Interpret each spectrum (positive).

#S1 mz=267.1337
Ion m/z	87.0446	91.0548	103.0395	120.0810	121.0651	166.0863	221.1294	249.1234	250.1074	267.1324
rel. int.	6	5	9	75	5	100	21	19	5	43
label	C4H7O2+ loss of C9H12N2O2	C7H7+ loss of C6H12N2O4	C4H7O3+ loss of C9H12N2O	C8H10N+ loss of C5H9NO4	C8H9O+ loss of C5H10N2O3	C9H12NO2+ loss of C4H7NO2	C12H17N2O2+ loss of CH2O2	C13H17N2O3+ loss of H2O	C13H16NO4+ loss of NH3	C13H19N2O4+ precursor
Call: Likely H-Thr-Phe-OH, CC(O)C(N)C(=O)NC(Cc1ccccc1)C(=O)O or a close isomer (C13H18N2O4, [M+H]+). Class: Carboxylic acids and derivatives. Retention 150 s.
Possible structures for C13H18N2O4 [M+H]+ (probability): H-Thr-Phe-OH, CC(O)C(N)C(=O)NC(Cc1ccccc1)C(=O)O, p=82%; none of these, p=18%

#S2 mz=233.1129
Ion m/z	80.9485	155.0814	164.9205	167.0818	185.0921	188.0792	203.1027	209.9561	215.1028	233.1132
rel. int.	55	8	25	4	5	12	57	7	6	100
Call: Best ion formula, uncertain: C9H17N2O5+. This spectrum alone may not be enough to confirm it. Retention 36 s.

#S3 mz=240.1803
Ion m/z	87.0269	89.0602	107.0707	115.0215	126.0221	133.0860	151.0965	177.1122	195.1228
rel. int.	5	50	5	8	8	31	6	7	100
label	-	C4H9O2+ loss of C6H17NO3	C4H11O3+ loss of C6H15NO2	-	-	-	C6H15O4+ loss of C4H11NO	C8H17O4+ loss of C2H9NO	C8H19O5+ loss of C2H7N
Call: Likely 3,6,9,12-Tetraoxatetradecan-1-ol, CCOCCOCCOCCOCCO (C10H22O5, [M+NH4]+). Class: Organooxygen compounds. Retention 61 s.
Possible structures for C10H22O5 [M+NH4]+ (probability): 3,6,9,12-Tetraoxatetradecan-1-ol, CCOCCOCCOCCOCCO, p=72%; none of these, p=28%

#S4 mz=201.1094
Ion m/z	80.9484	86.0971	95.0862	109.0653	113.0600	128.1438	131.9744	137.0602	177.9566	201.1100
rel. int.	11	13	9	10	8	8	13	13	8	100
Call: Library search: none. No formula scored well. Retention 82 s.

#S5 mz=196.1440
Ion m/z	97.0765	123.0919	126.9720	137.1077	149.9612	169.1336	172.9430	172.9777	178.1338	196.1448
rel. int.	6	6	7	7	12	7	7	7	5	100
label	C5H9N2+ loss of C5H9NO	C7H11N2+ loss of C3H7NO	-	C8H13N2+ loss of C2H5NO	-	C9H17N2O+ loss of HCN	-	-	C10H16N3+ loss of H2O	C10H18N3O+ precursor
Call: Best ion formula, uncertain: C10H18N3O+. Retention 29 s.

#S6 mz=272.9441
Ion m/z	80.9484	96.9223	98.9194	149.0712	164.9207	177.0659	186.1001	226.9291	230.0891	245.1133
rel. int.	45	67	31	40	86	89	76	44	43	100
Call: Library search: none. No formula scored well. Retention 36 s.

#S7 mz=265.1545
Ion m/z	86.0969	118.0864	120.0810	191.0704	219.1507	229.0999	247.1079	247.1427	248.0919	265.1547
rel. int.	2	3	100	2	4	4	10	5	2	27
label	-	-	C8H10N+ loss of C6H11NO3	-	-	-	-	-	-	C14H21N2O3+ precursor
Call: Likely Phenylalanylvaline, CC(C)C(NC(=O)C(N)Cc1ccccc1)C(=O)O or a close isomer (C14H20N2O3, [M+H]+). Retention 169 s.
Possible structures for C14H20N2O3 [M+H]+ (probability): Phenylalanylvaline, CC(C)C(NC(=O)C(N)Cc1ccccc1)C(=O)O, p=73%; none of these, p=27%

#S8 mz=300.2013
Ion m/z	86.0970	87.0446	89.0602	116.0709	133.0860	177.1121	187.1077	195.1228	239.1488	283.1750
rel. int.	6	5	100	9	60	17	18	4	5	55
label	-	C4H7O2+	C4H9O2+	-	-	-	-	-	C10H23O6+ loss of C2H7NO	C12H27O7+ loss of NH3
Call: Likely Hexaethylene glycol, OCCOCCOCCOCCOCCOCCO (C12H26O7, [M+NH4]+). Retention 140 s.
Possible structures for C12H26O7 [M+NH4]+ (probability): Hexaethylene glycol, OCCOCCOCCOCCOCCOCCO, p=80%; none of these, p=20%

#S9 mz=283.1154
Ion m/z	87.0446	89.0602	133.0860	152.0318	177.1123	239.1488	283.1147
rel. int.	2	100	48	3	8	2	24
label	-	C4H9O2+ loss of C8H11NaO4	-	-	C8H17O4+ loss of C4H3NaO2	-	C12H20NaO6+ precursor
Call: Best ion formula, uncertain: C12H20NaO6+. This spectrum alone may not be enough to confirm it. Retention 156 s.

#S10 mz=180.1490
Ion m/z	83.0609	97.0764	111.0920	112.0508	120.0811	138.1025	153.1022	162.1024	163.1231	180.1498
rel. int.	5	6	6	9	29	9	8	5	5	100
label	C4H7N2+ loss of C6H11N	C5H9N2+ loss of C5H9N	C6H11N2+ loss of C4H7N	-	C8H10N+ loss of C2H8N2	C7H12N3+ loss of C3H6	-	-	C10H15N2+ loss of NH3	C10H18N3+ precursor
Call: Best ion formula, uncertain: C10H18N3+. Retention 30 s.

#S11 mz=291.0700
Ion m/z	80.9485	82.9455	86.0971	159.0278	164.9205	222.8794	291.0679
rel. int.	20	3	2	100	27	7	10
label	-	-	-	C5H4N4NaO+ loss of C5H8O4	-	-	C10H12N4NaO5+ precursor
Call: [M+Na]+ of C10H12N4O5; best candidate, uncertain: Inosine, O=c1nc[nH]c2c1ncn2C1OC(CO)C(O)C1O. Class: Purine nucleosides. Retention 40 s.
Possible structures for C10H12N4O5 [M+Na]+ (probability): Inosine, O=c1nc[nH]c2c1ncn2C1OC(CO)C(O)C1O, p=68%; Allopurinol riboside, OCC1OC(n2ncc3c(O)ncnc32)C(O)C1O, p=6%; none of these, p=26%

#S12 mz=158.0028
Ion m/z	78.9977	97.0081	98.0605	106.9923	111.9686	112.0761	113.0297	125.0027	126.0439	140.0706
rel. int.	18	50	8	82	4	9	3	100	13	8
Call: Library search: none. No formula scored well. Retention 92 s.

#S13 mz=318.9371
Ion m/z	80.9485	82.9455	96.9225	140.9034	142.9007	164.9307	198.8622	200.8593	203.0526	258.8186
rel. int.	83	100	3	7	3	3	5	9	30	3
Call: Likely inorganic or metal-containing ion. Retention 35 s.

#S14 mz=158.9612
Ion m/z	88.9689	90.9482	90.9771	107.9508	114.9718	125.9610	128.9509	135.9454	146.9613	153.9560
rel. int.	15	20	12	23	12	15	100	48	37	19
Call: Likely inorganic or metal-containing ion. Retention 85 s.

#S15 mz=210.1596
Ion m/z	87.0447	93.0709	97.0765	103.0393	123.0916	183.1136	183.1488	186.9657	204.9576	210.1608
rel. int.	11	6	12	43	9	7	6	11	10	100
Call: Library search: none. No formula scored well. Precursor loses HCN to 183.1488. By mass alone: 123.0916 C7H11N2+, 97.0765 C5H9N2+. Retention 30 s.

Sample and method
Source given for the study: environmental samples
MS platform: Q Exactive
Preparation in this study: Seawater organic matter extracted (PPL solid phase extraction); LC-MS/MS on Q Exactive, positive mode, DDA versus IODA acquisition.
Material: seawater dissolved organic matter
Method: DDA acquisition, positive mode
Project: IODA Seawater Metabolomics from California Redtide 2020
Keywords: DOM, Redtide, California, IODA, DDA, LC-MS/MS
